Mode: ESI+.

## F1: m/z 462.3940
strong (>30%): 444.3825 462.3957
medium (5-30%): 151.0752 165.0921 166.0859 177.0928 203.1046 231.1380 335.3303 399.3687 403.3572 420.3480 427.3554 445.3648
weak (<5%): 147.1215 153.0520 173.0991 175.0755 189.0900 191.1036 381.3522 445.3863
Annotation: Best ion formula, uncertain: C29H52NO3+. Estimated probability 0.67. Retention time: 4.1 min.
Fragment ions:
151.0752: C9H11O2+
165.0921: C10H13O2+
166.0859: C9H12NO2+
231.1380: C15H19O2+
335.3303: C23H43O+
403.3572: C27H47O2+ (C2H5NO lost)
420.3480: C26H46NO3+ (C3H6 lost)
427.3554: C29H47O2+ (H2O + NH3 lost)
444.3825: C29H50NO2+ (H2O lost)
462.3957: C29H52NO3+ (precursor)

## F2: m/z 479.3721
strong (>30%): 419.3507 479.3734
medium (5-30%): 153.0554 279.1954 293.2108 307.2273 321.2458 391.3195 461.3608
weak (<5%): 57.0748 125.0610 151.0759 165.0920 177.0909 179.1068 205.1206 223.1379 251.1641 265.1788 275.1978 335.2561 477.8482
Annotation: C29H51O5+; most likely C29H50O5 as [M+H]+. No structure assigned. Estimated probability 0.84. Retention time: 4.1 min.
Fragment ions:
151.0759: C9H11O2+
153.0554: C8H9O3+
165.0920: C10H13O2+
177.0909: C11H13O2+
179.1068: C11H15O2+
251.1641: C15H23O3+
265.1788: C16H25O3+
279.1954: C17H27O3+
293.2108: C18H29O3+
307.2273: C19H31O3+
391.3195: C25H43O3+ (C4H8O2 lost)
419.3507: C27H47O3+ (C2H4O2 lost)
461.3608: C29H49O4+ (H2O lost)
479.3734: C29H51O5+ (precursor)

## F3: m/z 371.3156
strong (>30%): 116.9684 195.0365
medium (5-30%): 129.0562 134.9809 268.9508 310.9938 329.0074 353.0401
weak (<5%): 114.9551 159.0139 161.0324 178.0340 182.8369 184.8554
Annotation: The ion is C22H43O4+. This scan alone may not settle the call. Some main peaks are unassigned, so the spectrum may be mixed. Retention time: 4.2 min.

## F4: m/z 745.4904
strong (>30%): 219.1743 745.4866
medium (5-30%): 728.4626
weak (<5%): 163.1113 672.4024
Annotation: Tentatively CC(C)(C)c1cc(Cn2c(=O)n(Cc3cc(C(C)(C)C)c(O)c(C(C)(C)C)c3)c(=O)n(Cc3cc(C(C)(C)C)c(O)c(C(C)(C)C)c3)c2=O)ccc1O (C44H61N3O6, [M+NH4]+). Estimated probability 0.67. Retention time: 4.2 min.
Structure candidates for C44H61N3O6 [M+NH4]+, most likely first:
CC(C)(C)c1cc(Cn2c(=O)n(Cc3cc(C(C)(C)C)c(O)c(C(C)(C)C)c3)c(=O)n(Cc3cc(C(C)(C)C)c(O)c(C(C)(C)C)c3)c2=O)ccc1O, p=67%
not listed, p=33%
Fragment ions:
163.1113: C11H15O+
219.1743: C15H23O+
728.4626: C44H62N3O6+ (NH3 lost)
745.4866: C44H65N4O6+ (precursor)

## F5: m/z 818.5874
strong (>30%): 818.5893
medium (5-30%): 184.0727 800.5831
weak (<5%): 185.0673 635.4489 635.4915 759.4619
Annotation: Best ion formula, uncertain: C44H85NO10P+. Class: Glycerophospholipids. This scan alone may not settle the call. Estimated probability 0.80. Retention time: 4.3 min.
Fragment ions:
184.0727: C5H15NO4P+
800.5831: C44H83NO9P+ (H2O lost)
818.5893: C44H85NO10P+ (precursor)

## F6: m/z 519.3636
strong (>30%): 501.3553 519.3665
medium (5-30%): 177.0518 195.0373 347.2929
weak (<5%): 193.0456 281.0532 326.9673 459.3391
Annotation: Best ion formula, uncertain: C29H52NaO6+. Estimated probability 0.76. Retention time: 4.3 min.
Structure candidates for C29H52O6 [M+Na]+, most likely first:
CCCCCCCCCCCCCCCCC(O)CC1CC(O)CC2(CC3OC(=O)CCC3O2)O1 (in silico), p=17%
not listed, p=83%
Fragment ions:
177.0518: C8H10NaO3+
347.2929: C21H40NaO2+
501.3553: C29H50NaO5+ (H2O lost)
519.3665: C29H52NaO6+ (precursor)

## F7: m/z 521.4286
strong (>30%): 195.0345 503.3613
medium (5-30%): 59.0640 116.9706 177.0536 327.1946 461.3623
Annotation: Reads as siloxane background ion. This scan alone may not settle the call. Estimated probability 0.91. Retention time: 4.3 min.

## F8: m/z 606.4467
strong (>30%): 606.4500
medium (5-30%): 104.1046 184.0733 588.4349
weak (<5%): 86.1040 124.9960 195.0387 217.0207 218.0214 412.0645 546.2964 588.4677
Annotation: C32H65NO7P+; most likely C32H64NO7P as [M+H]+. No structure assigned. Class: Glycerophospholipids. This scan alone may not settle the call. Estimated probability 0.89. Retention time: 4.3 min.
Fragment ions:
184.0733: C5H15NO4P+
606.4500: C32H65NO7P+ (precursor)

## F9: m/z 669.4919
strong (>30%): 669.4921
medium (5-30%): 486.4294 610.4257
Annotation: The ion is C35H71N2NaO6P+. This ion alone may not settle the call. Retention time: 4.3 min.

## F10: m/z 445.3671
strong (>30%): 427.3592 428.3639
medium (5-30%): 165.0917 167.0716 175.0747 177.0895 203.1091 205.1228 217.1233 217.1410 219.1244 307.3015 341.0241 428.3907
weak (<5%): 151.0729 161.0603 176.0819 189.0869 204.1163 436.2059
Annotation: Ranked ion formulas (unconfirmed): C29H49O3+, score 0.95. Under C29H49O3+: peaks explained: 427.3592 C29H47O2+, 217.1233 C14H17O2+, 205.1228 C13H17O2+, 175.0747 C11H11O2+, 165.0917 C10H13O2+. Losses from the precursor: H2O to 427.3592. Retention time: 4.5 min.

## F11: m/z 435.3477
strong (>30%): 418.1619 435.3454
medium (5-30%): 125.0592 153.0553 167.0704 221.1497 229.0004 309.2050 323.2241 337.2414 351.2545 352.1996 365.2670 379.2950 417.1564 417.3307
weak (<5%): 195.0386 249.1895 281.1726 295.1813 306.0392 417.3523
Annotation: Best ion formula, uncertain: C27H47O4+. This scan alone may not settle the call. Retention time: 4.5 min.

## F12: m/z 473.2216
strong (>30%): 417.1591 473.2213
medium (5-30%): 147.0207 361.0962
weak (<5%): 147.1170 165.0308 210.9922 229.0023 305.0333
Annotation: Ranked ion formulas (unconfirmed): C23H39O6P2+, score 0.12. Losses from the precursor: C4H8 to 417.1591. Retention time: 4.5 min.

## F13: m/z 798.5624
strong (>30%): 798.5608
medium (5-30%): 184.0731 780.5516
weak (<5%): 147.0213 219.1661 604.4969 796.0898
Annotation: A weak lead: PC 36:4;O, C44H80NO9P, [M+H]+. Estimated probability 0.59. Retention time: 4.5 min.
Fragment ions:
184.0731: C5H15NO4P+
780.5516: C44H79NO8P+ (H2O lost)
798.5608: C44H81NO9P+ (precursor)

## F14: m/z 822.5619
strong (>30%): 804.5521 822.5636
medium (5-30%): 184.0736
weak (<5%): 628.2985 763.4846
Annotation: Probably PC 38:6;O, C46H80NO9P, as [M+H]+. Estimated probability 0.83. Retention time: 4.6 min.
Fragment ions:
184.0736: C5H15NO4P+
804.5521: C46H79NO8P+ (H2O lost)
822.5636: C46H81NO9P+ (precursor)

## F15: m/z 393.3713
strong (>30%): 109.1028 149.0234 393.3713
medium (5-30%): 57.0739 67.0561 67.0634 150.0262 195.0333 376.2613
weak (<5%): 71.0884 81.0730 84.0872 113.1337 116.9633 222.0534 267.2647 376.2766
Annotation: Best ion formula, uncertain: C26H49O2+. This scan alone may not settle the call. Some main peaks are unassigned, so the spectrum may be mixed. Retention time: 4.6 min.

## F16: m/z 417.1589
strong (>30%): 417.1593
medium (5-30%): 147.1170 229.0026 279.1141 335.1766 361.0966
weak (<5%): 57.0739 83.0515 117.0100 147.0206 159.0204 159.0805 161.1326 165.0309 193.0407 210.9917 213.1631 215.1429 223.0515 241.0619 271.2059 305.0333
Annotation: C19H31O6P2+; most likely C19H30O6P2 as [M+H]+. No structure assigned. Estimated probability 0.73. Retention time: 4.6 min.
Structure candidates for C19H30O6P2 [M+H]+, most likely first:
CC(C)(C)c1ccc(OP2OCC3(COP(O)OC3)CO2)c(C(C)(C)C)c1, p=11%
not listed, p=89%
Fragment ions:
147.0206: C5H8O3P+
147.1170: C11H15+
159.0204: C6H8O3P+
159.0805: C11H11O+
161.1326: C12H17+
210.9917: C5H9O5P2+
213.1631: C16H21+
215.1429: C15H19O+
223.0515: C11H12O3P+
229.0026: C5H11O6P2+
279.1141: C15H20O3P+
305.0333: C11H15O6P2+
335.1766: C19H28O3P+ (H3O3P lost)
361.0966: C15H23O6P2+ (C4H8 lost)
417.1593: C19H31O6P2+ (precursor)

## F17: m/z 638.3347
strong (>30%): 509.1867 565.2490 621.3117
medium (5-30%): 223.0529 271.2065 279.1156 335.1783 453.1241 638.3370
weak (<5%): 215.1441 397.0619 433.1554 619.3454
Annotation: Best ion formula, uncertain: C33H54NO7P2+. Estimated probability 0.59. Retention time: 4.7 min.
Structure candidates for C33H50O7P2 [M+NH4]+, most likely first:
CC(C)(C)c1ccc(OP2OCC3(CO2)COP(=O)(Oc2ccc(C(C)(C)C)cc2C(C)(C)C)OC3)c(C(C)(C)C)c1, p=39%
not listed, p=61%
Fragment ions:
223.0529: C11H12O3P+
271.2065: C19H27O+
279.1156: C15H20O3P+
453.1241: C21H27O7P2+
509.1867: C25H35O7P2+
565.2490: C29H43O7P2+ (C4H11N lost)
621.3117: C33H51O7P2+ (NH3 lost)
638.3370: C33H54NO7P2+ (precursor)

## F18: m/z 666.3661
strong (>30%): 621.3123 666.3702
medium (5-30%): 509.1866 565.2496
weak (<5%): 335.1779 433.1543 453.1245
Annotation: Ranked ion formulas (unconfirmed): C35H58NO7P2+, score 0.20. Losses from the precursor: C2H7N to 621.3123. Retention time: 4.7 min.

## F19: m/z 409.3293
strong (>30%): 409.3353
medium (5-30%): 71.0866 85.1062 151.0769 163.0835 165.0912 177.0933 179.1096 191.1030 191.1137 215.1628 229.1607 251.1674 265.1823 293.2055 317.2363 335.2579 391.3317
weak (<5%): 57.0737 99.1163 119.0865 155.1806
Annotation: By mass alone: 119.0865 C9H11+, 99.1163 C7H15+. Retention time: 4.7 min.

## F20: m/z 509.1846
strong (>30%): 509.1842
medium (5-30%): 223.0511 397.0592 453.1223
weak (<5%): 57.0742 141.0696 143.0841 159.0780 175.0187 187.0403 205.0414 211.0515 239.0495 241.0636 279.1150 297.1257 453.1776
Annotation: Reads as metal adduct ion. Estimated probability 0.66. Retention time: 4.7 min.

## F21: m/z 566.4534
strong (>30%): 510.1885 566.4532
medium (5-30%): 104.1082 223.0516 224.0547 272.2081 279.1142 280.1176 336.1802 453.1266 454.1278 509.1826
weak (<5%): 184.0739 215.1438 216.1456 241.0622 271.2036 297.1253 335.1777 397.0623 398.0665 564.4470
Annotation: Best ion formula, uncertain: C30H65NO6P+. Retention time: 4.7 min.

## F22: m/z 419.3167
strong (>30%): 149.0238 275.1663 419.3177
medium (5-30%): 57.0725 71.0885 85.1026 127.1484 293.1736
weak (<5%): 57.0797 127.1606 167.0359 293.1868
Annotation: Best ion formula, uncertain: C26H43O4+. This scan alone may not settle the call. Estimated probability 0.74. Retention time: 4.8 min.
Structure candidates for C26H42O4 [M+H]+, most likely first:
Diisononyl phthalate, CC(C)CCCCCCOC(=O)c1ccccc1C(=O)OCCCCCCC(C)C, p=18%
not listed, p=82%
Fragment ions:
127.1484: C9H19+
149.0238: C8H5O3+
293.1736: C17H25O4+
419.3177: C26H43O4+ (precursor)

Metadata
Organism listed for the study: Homo sapiens/Rattus norvegicus
This injection: method: QTOF positive mode
Project: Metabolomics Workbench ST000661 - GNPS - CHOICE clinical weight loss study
Keywords: Metabolomics Workbench, ST000661, MS analysis
Repository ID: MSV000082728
